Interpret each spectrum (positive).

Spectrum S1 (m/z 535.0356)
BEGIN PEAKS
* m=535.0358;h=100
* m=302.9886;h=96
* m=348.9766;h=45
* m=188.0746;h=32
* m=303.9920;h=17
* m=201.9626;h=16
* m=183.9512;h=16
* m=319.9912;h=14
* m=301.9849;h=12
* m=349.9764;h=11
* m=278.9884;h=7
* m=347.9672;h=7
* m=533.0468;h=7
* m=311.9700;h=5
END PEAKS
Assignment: Ranked ion formulas (unconfirmed): C14H21N2O16P2+ (93% of fragment height). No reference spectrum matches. Elutes at 229 s.

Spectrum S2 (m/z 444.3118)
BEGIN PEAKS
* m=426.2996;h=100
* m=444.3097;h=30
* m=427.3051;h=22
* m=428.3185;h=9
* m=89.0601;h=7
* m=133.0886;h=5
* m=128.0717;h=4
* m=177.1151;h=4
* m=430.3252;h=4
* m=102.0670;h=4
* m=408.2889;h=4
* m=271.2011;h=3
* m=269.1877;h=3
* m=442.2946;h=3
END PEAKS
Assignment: Losses from the precursor: H2O to 426.2996. C27H42NO4+; most likely C27H41NO4 as [M+H]+. No structure assigned. (p = 0.80). Elutes at 228 s.

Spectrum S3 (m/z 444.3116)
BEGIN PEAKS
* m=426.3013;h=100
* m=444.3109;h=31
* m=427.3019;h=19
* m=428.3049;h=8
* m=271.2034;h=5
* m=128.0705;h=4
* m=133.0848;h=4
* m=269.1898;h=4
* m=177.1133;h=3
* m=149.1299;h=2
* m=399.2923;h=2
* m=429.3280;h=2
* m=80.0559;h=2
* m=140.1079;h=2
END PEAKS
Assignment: Losses from the precursor: H2O to 426.3013. C27H42NO4+; most likely C27H41NO4 as [M+H]+. No structure assigned. A better scan would help confirm this. (p = 0.73). Elutes at 229 s.

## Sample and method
Sample origin: Homo sapiens
Acquired on: maXis impact HD
Extract: 90% ethanol-water
Method: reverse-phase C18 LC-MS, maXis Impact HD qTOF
Material: stool (fecal swab)
Project: American Gut Phase 1 - Metabolomics
Repository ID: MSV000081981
